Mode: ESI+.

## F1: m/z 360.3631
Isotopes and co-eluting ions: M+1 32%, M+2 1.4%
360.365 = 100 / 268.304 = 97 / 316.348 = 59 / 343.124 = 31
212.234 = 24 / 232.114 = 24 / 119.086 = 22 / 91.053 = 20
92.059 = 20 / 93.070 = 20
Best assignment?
Ion formula probably C25H46N+. Much of the strong signal is not assigned to this ion. Retention time: 812 s. Energy setting: 15.

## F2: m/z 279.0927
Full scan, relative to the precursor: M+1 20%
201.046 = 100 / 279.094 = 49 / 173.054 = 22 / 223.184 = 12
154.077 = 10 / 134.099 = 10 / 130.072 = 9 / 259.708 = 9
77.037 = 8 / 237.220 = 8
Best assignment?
[M+H]+ of C18H15OP; best candidate, uncertain: Triphenylphosphine oxide, O=P(c1ccccc1)(c1ccccc1)c1ccccc1. Retention time: 855 s. Energy setting: 15.
Structure candidates for C18H15OP [M+H]+, most likely first: Triphenylphosphine oxide, O=P(c1ccccc1)(c1ccccc1)c1ccccc1, p=61%; something else, p=39%
Peaks: 201.046 = C12H10OP+ (loss of C6H6); 279.094 = C18H16OP+ (precursor)

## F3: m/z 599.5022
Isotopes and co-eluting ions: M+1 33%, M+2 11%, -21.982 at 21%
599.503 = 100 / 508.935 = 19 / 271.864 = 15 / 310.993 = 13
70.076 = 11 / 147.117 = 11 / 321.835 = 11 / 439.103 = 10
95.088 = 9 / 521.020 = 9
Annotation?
Ion formula probably C37H68NaO4+. This ion alone may not settle the call. Retention time: 816 s. Energy setting: 15.

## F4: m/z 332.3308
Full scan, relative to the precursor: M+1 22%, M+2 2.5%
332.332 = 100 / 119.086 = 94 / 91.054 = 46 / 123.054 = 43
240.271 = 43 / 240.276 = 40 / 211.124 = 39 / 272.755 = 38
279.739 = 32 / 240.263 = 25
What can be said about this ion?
Ion formula probably C23H42N+. This scan alone may not settle the call. Much of the strong signal is not assigned to this ion. Retention time: 783 s. Energy setting: 15.

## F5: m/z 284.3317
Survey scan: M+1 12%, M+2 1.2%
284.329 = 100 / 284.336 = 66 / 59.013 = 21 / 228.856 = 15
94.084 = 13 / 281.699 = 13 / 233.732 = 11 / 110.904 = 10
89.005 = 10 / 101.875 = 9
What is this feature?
Unassigned. Retention time: 768 s. Energy setting: 15.

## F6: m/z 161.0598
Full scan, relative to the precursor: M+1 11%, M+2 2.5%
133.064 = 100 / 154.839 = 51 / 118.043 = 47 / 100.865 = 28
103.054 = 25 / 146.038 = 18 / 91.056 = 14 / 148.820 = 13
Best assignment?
C10H9O2+; most likely C10H8O2 as [M+H]+. No structure assigned. Retention time: 843 s. Energy setting: 15.

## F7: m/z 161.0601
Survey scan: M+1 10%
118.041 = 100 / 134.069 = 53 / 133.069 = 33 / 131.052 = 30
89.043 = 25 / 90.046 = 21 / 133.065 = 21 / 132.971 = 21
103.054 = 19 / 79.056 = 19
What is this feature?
Ion formula probably C10H9O2+. Retention time: 823 s. Energy setting: 15.

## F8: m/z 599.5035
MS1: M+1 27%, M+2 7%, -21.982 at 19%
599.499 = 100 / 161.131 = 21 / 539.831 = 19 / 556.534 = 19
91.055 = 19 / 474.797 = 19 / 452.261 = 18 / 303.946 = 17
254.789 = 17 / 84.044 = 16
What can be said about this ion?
Ion formula probably C37H68NaO4+. This ion alone may not settle the call. Much of the strong signal is not assigned to this ion. Retention time: 841 s. Energy setting: 15.

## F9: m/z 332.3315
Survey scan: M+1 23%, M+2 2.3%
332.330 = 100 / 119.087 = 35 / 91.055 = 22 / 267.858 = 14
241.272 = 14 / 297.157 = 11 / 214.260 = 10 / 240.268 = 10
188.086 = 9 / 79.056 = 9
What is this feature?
Ion formula probably C23H42N+. Retention time: 753 s. Energy setting: 15.

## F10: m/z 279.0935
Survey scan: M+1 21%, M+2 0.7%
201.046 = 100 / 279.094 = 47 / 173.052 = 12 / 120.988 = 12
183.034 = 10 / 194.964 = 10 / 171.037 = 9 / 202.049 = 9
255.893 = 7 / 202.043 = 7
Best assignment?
[M+H]+ of C18H15OP; best candidate, uncertain: Triphenylphosphine oxide, O=P(c1ccccc1)(c1ccccc1)c1ccccc1. Retention time: 835 s. Energy setting: 15.
Structure candidates for C18H15OP [M+H]+, most likely first: Triphenylphosphine oxide, O=P(c1ccccc1)(c1ccccc1)c1ccccc1, p=61%; something else, p=39%
Peaks: 201.046 = C12H10OP+ (loss of C6H6); 279.094 = C18H16OP+ (precursor)

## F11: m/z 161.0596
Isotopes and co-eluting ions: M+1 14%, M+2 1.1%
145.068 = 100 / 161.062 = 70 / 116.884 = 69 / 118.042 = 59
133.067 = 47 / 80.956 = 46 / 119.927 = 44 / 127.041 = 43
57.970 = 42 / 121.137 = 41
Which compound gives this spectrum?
No confident match or formula. Retention time: 853 s. Energy setting: 15.

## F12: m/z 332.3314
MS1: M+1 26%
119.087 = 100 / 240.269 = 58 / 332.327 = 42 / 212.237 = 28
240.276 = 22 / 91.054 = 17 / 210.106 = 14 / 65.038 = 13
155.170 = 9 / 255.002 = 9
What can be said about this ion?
The ion is C23H42N+. This scan alone may not settle the call. Retention time: 763 s. Energy setting: 15.

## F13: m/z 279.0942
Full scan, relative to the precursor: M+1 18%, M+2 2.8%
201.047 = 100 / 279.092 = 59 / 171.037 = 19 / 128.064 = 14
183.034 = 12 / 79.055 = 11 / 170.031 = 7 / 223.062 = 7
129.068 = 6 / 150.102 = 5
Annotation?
[M+H]+ of C18H15OP; best candidate, uncertain: Triphenylphosphine oxide, O=P(c1ccccc1)(c1ccccc1)c1ccccc1. Class: Benzene and substituted derivatives. This scan alone may not settle the call. Retention time: 774 s. Energy setting: 15.
Structure candidates for C18H15OP [M+H]+, most likely first: Triphenylphosphine oxide, O=P(c1ccccc1)(c1ccccc1)c1ccccc1, p=58%; something else, p=42%
Peaks: 201.047 = C12H10OP+ (loss of C6H6); 279.092 = C18H16OP+ (precursor)

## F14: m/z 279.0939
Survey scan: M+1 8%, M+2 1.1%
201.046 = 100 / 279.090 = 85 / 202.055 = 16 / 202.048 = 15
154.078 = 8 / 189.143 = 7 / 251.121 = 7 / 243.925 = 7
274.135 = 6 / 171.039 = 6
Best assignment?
[M+H]+ of C18H15OP; best candidate, uncertain: Triphenylphosphine oxide, O=P(c1ccccc1)(c1ccccc1)c1ccccc1. Retention time: 794 s. Energy setting: 15.
Structure candidates for C18H15OP [M+H]+, most likely first: Triphenylphosphine oxide, O=P(c1ccccc1)(c1ccccc1)c1ccccc1, p=61%; something else, p=39%
Peaks: 201.046 = C12H10OP+ (loss of C6H6); 279.090 = C18H16OP+ (precursor)

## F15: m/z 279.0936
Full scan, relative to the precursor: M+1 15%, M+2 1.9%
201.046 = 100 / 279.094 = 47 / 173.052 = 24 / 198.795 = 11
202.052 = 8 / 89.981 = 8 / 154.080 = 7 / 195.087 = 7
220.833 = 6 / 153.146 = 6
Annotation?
[M+H]+ of C18H15OP; best candidate, uncertain: Triphenylphosphine oxide, O=P(c1ccccc1)(c1ccccc1)c1ccccc1. Retention time: 825 s. Energy setting: 15.
Structure candidates for C18H15OP [M+H]+, most likely first: Triphenylphosphine oxide, O=P(c1ccccc1)(c1ccccc1)c1ccccc1, p=61%; something else, p=39%
Peaks: 201.046 = C12H10OP+ (loss of C6H6); 279.094 = C18H16OP+ (precursor)

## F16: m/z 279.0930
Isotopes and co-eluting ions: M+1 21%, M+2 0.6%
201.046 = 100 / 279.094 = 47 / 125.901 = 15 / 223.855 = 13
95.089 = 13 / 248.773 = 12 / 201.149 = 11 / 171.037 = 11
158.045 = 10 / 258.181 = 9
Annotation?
[M+H]+ of C18H15OP; best candidate, uncertain: Triphenylphosphine oxide, O=P(c1ccccc1)(c1ccccc1)c1ccccc1. Retention time: 865 s. Energy setting: 15.
Structure candidates for C18H15OP [M+H]+, most likely first: Triphenylphosphine oxide, O=P(c1ccccc1)(c1ccccc1)c1ccccc1, p=61%; 2-diphenylphosphanylphenol, Oc1ccccc1P(c1ccccc1)c1ccccc1, p=4%; something else, p=35%
Peaks: 201.046 = C12H10OP+ (loss of C6H6); 279.094 = C18H16OP+ (precursor)

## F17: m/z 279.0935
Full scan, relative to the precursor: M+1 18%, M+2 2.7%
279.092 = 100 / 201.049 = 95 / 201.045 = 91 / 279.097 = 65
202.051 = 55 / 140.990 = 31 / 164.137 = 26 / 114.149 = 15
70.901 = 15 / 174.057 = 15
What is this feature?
Ion formula probably C18H16OP+. Retention time: 784 s. Energy setting: 15.

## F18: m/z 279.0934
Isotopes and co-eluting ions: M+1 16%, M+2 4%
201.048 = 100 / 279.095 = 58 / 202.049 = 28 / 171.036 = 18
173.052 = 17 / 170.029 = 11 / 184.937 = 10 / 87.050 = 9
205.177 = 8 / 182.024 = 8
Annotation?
[M+H]+ of C18H15OP; best candidate, uncertain: Triphenylphosphine oxide, O=P(c1ccccc1)(c1ccccc1)c1ccccc1. Retention time: 805 s. Energy setting: 15.

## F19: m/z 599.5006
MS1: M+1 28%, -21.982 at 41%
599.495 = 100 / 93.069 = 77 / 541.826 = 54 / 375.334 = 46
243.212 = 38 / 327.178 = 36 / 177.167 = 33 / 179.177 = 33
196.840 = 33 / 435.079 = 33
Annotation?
The ion is C37H68NaO4+. This ion alone may not settle the call. Retention time: 852 s. Energy setting: 15.

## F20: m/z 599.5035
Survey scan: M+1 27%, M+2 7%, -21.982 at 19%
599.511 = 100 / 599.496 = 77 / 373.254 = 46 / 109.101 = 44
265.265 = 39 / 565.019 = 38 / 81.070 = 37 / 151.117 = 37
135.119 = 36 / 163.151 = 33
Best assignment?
Ion formula probably C37H68NaO4+. This ion alone may not settle the call. Much of the strong signal is not assigned to this ion. Retention time: 841 s. Energy setting: 15.

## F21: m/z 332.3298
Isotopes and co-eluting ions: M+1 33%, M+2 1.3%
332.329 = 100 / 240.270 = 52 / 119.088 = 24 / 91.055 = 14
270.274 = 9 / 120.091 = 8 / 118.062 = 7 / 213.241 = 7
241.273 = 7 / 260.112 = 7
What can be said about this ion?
Ion formula probably C23H42N+. This scan alone may not settle the call. Retention time: 775 s. Energy setting: 15.

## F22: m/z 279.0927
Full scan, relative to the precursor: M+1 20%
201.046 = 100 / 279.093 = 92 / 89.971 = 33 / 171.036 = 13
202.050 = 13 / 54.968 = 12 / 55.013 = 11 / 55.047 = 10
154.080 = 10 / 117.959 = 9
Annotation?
[M+H]+ of C18H15OP; best candidate, uncertain: Triphenylphosphine oxide, O=P(c1ccccc1)(c1ccccc1)c1ccccc1. Retention time: 855 s. Energy setting: 15.
Structure candidates for C18H15OP [M+H]+, most likely first: Triphenylphosphine oxide, O=P(c1ccccc1)(c1ccccc1)c1ccccc1, p=61%; something else, p=39%
Peaks: 201.046 = C12H10OP+ (loss of C6H6); 279.093 = C18H16OP+ (precursor)

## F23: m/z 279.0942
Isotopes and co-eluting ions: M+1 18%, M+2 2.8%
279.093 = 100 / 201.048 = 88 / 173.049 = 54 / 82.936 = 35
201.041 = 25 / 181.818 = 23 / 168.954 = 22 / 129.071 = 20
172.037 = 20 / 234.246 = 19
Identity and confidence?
The ion is C18H16OP+. This scan alone may not settle the call. Much of the strong signal is not assigned to this ion. Retention time: 773 s. Energy setting: 15.

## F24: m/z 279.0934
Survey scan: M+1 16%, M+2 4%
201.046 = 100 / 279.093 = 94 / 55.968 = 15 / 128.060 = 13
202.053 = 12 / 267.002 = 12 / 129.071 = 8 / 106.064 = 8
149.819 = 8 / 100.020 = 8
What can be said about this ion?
[M+H]+ of C18H15OP; best candidate, uncertain: Triphenylphosphine oxide, O=P(c1ccccc1)(c1ccccc1)c1ccccc1. Class: Benzene and substituted derivatives. Retention time: 804 s. Energy setting: 15.
Structure candidates for C18H15OP [M+H]+, most likely first: Triphenylphosphine oxide, O=P(c1ccccc1)(c1ccccc1)c1ccccc1, p=61%; something else, p=39%
Peaks: 201.046 = C12H10OP+ (loss of C6H6); 279.093 = C18H16OP+ (precursor)

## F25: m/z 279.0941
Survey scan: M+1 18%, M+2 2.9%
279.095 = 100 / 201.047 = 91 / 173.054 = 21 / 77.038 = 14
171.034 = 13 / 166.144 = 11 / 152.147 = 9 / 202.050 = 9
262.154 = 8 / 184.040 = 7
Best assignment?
[M+H]+ of C18H15OP, probably Triphenylphosphine oxide, O=P(c1ccccc1)(c1ccccc1)c1ccccc1. Class: Benzene and substituted derivatives. Retention time: 763 s. Energy setting: 15.
Structure candidates for C18H15OP [M+H]+, most likely first: Triphenylphosphine oxide, O=P(c1ccccc1)(c1ccccc1)c1ccccc1, p=84%; something else, p=16%
Peaks: 201.047 = C12H10OP+ (loss of C6H6); 279.095 = C18H16OP+ (precursor)

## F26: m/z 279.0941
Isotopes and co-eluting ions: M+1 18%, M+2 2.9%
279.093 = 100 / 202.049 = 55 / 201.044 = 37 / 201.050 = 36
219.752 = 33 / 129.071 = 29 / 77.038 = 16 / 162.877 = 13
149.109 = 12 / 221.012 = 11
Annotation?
The ion is C18H16OP+. This scan alone may not settle the call. Retention time: 763 s. Energy setting: 15.

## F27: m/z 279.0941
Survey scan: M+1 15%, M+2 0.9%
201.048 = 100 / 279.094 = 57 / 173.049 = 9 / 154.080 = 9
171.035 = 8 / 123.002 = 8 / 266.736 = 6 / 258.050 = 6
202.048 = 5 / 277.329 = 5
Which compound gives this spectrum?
C18H16OP+; most likely C18H15OP as [M+H]+. No structure assigned. Class: Benzene and substituted derivatives. This scan alone may not settle the call. Retention time: 845 s. Energy setting: 15.
Structure candidates for C18H15OP [M+H]+, most likely first: Triphenylphosphine oxide, O=P(c1ccccc1)(c1ccccc1)c1ccccc1, p=10%; something else, p=90%
Peaks: 201.048 = C12H10OP+ (loss of C6H6); 279.094 = C18H16OP+ (precursor)

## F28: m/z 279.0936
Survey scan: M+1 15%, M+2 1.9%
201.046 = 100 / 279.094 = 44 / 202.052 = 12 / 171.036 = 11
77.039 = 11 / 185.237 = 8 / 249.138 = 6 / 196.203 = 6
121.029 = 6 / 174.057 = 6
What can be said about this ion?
[M+H]+ of C18H15OP; best candidate, uncertain: Triphenylphosphine oxide, O=P(c1ccccc1)(c1ccccc1)c1ccccc1. Retention time: 825 s. Energy setting: 15.
Structure candidates for C18H15OP [M+H]+, most likely first: Triphenylphosphine oxide, O=P(c1ccccc1)(c1ccccc1)c1ccccc1, p=67%; something else, p=33%
Peaks: 201.046 = C12H10OP+ (loss of C6H6); 279.094 = C18H16OP+ (precursor)

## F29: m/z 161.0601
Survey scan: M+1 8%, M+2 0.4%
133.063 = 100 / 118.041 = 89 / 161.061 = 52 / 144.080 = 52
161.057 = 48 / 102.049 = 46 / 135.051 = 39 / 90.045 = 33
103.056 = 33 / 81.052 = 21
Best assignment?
[M+H-H2O]+ of C10H10O3, probably 4-Methoxycinnamic acid, COc1ccc(C=CC(=O)O)cc1. This scan alone may not settle the call. Retention time: 834 s. Energy setting: 15.
Structure candidates for C10H10O3 [M+H-H2O]+, most likely first: 4-Methoxycinnamic acid, COc1ccc(C=CC(=O)O)cc1, p=75%; 3-Methoxycinnamic acid, COc1cccc(C=CC(=O)O)c1, p=3%; something else, p=22%
Peaks: 133.063 = C9H9O+ (loss of CO)

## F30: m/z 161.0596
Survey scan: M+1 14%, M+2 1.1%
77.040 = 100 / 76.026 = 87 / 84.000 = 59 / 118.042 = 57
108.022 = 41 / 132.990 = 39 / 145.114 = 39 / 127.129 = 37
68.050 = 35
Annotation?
The ion is C10H9O2+. This scan alone may not settle the call. Much of the strong signal is not assigned to this ion. Retention time: 853 s. Energy setting: 15.

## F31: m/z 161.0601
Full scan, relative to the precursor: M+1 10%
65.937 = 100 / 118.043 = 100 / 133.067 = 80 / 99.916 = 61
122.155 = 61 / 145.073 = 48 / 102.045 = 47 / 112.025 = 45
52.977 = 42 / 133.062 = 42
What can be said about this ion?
Not annotated. Retention time: 823 s. Energy setting: 15.

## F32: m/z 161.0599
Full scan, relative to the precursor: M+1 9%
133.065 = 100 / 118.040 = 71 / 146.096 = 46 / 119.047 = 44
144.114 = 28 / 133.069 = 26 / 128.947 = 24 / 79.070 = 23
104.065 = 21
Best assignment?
Ion formula probably C10H9O2+. Retention time: 813 s. Energy setting: 15.
Structure candidates, most likely first: 4-methoxybicyclo[4.2.0]octa-1,3,5,7-tetraene-3-carbaldehyde, COc1cc2c(cc1C=O)C=C2 as [M+H]+, p=12%; 9,10-dioxatricyclo[6.2.2.02,7]dodeca-2,4,6,11-tetraene, C1=CC2OOC1c1ccccc12 as [M+H]+, p=5%; 4-Methoxycinnamic acid, COc1ccc(C=CC(=O)O)cc1 as [M+H-H2O]+, p=4%; something else, p=79%
Peaks: 119.047 = C8H7O+ (loss of C2H2O); 133.065 = C9H9O+ (loss of CO)

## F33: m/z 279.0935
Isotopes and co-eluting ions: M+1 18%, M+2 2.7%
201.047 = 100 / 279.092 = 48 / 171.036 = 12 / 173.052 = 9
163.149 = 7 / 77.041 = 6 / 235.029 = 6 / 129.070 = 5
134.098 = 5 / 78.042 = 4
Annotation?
[M+H]+ of C18H15OP; best candidate, uncertain: Triphenylphosphine oxide, O=P(c1ccccc1)(c1ccccc1)c1ccccc1. This scan alone may not settle the call. Retention time: 784 s. Energy setting: 15.
Structure candidates for C18H15OP [M+H]+, most likely first: Triphenylphosphine oxide, O=P(c1ccccc1)(c1ccccc1)c1ccccc1, p=57%; 2-diphenylphosphanylphenol, Oc1ccccc1P(c1ccccc1)c1ccccc1, p=5%; something else, p=38%
Peaks: 201.047 = C12H10OP+ (loss of C6H6); 235.029 = C15H8OP+ (loss of C3H8); 279.092 = C18H16OP+ (precursor)

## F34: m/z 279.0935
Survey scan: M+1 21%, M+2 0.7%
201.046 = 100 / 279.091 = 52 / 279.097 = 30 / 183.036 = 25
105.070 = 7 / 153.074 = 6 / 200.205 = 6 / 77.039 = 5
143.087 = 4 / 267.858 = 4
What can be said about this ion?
[M+H]+ of C18H15OP; best candidate, uncertain: Triphenylphosphine oxide, O=P(c1ccccc1)(c1ccccc1)c1ccccc1. Retention time: 835 s. Energy setting: 15.
Structure candidates for C18H15OP [M+H]+, most likely first: Triphenylphosphine oxide, O=P(c1ccccc1)(c1ccccc1)c1ccccc1, p=61%; something else, p=39%
Peaks: 201.046 = C12H10OP+ (loss of C6H6); 279.091 = C18H16OP+ (precursor)

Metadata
Instrument: Waters SYNAPT G2-S
